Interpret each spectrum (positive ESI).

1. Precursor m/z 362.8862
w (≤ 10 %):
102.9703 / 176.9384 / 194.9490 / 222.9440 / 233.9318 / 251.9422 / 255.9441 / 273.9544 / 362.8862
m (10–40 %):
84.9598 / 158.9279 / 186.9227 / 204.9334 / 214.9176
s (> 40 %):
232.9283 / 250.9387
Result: Likely inorganic or metal-containing ion. Estimated probability 0.80. It comes off at 0.2 min.

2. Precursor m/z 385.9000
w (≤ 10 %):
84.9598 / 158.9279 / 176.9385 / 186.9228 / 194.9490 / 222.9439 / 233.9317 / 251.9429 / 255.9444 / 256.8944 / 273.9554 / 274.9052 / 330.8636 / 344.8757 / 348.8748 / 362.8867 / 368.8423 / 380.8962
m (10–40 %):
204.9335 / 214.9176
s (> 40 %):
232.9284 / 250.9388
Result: Likely inorganic or metal-containing ion. Estimated probability 0.80. It comes off at 0.2 min.

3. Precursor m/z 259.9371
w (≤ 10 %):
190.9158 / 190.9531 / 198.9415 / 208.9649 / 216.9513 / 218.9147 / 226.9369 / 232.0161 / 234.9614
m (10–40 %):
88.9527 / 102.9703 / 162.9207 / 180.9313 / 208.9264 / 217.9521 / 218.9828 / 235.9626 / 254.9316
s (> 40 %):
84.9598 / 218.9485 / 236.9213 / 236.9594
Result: Likely inorganic or metal-containing ion. Estimated probability 0.80. It comes off at 0.2 min.

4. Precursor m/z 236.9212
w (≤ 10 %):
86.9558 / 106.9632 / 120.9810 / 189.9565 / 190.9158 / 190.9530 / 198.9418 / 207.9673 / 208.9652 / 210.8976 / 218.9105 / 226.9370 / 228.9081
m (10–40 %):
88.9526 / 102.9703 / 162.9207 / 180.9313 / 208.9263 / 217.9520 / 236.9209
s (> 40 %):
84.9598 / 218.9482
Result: Likely inorganic or metal-containing ion. Estimated probability 0.80. It comes off at 0.3 min.

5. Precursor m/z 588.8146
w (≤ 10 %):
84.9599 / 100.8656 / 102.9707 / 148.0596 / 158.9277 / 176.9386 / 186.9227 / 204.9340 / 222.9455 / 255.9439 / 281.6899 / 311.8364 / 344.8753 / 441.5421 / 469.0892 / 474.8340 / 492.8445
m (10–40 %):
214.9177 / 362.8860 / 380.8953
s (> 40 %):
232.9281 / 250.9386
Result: Likely inorganic or metal-containing ion. Estimated probability 0.80. It comes off at 0.3 min.

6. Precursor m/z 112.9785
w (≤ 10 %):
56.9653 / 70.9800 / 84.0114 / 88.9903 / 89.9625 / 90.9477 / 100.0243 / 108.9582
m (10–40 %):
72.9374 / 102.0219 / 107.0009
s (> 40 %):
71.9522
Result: Likely calcium adduct ion: CaC2H3NO2+. Estimated probability 0.59. It comes off at 0.3 min.

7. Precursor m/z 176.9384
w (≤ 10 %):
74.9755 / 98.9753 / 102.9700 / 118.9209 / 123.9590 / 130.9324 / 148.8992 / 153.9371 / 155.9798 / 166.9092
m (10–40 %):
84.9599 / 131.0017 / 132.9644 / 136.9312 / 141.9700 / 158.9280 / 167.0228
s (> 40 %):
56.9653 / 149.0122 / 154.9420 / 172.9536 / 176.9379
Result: Likely inorganic or metal-containing ion. Estimated probability 0.80. It comes off at 0.3 min.

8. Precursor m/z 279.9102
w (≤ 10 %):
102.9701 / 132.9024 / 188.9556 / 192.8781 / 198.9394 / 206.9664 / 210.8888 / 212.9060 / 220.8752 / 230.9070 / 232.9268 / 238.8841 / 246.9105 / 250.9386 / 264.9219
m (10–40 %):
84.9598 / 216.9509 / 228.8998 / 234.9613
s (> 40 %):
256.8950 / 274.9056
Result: Likely inorganic or metal-containing ion. Estimated probability 0.80. It comes off at 0.3 min.

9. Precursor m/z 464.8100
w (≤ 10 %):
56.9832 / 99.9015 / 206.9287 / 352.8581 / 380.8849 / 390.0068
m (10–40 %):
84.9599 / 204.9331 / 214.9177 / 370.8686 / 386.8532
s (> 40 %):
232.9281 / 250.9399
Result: Likely inorganic or metal-containing ion. Estimated probability 0.65. It comes off at 0.3 min.

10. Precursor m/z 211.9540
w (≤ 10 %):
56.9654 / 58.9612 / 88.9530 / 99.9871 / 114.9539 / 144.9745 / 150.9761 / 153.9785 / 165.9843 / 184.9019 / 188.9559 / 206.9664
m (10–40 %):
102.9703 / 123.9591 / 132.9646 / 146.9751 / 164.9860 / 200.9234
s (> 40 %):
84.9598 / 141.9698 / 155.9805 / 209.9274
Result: Likely inorganic or metal-containing ion. Estimated probability 0.80. It comes off at 0.3 min.

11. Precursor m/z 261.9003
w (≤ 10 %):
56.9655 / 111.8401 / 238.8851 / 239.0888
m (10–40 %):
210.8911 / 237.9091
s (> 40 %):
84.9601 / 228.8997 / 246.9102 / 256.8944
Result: Likely inorganic or metal-containing ion. Estimated probability 0.65. It comes off at 0.3 min.

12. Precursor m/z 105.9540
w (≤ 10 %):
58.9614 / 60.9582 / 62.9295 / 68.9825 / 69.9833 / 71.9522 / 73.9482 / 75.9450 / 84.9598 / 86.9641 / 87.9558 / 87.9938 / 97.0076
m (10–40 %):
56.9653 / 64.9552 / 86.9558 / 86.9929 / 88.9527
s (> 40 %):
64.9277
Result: Likely inorganic or metal-containing ion. Estimated probability 0.80. It comes off at 0.3 min.

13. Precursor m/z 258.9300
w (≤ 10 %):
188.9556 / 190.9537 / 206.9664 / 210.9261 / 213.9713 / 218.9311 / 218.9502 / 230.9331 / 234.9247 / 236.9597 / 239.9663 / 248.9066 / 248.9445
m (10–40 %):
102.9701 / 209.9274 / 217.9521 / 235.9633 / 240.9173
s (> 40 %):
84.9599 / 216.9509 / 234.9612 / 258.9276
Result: Likely inorganic or metal-containing ion. Estimated probability 0.65. It comes off at 0.3 min.

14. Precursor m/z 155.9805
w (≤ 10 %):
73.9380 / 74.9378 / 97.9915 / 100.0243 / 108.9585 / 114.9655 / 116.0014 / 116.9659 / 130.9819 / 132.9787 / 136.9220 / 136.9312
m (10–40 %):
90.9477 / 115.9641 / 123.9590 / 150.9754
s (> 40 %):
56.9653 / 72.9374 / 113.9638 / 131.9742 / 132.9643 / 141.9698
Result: Likely inorganic or metal-containing ion. Estimated probability 0.65. It comes off at 0.3 min.

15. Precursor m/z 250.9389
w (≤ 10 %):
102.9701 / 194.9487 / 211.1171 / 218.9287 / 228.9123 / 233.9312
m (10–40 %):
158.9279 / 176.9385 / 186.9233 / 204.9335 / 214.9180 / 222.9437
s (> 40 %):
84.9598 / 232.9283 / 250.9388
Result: Likely inorganic or metal-containing ion. Estimated probability 0.80. It comes off at 0.3 min.

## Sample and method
Source given for the study: C57BL/6N
Mass spectrometer: Q Exactive
Preparation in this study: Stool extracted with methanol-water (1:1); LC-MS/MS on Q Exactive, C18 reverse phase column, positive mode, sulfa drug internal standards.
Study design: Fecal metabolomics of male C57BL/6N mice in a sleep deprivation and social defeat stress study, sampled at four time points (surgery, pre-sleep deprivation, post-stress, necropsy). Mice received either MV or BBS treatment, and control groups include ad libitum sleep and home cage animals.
Extract: methanol-water (1:1)
Time: pre sleep deprivation
Method: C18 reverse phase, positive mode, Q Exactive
Latitude and longitude as deposited: 42.06 N, 87.67 W
Material: drinking water
Study: ONR Primary - Stool
Keywords: sleep, GNPS, ONR, Stool, Metabolomics
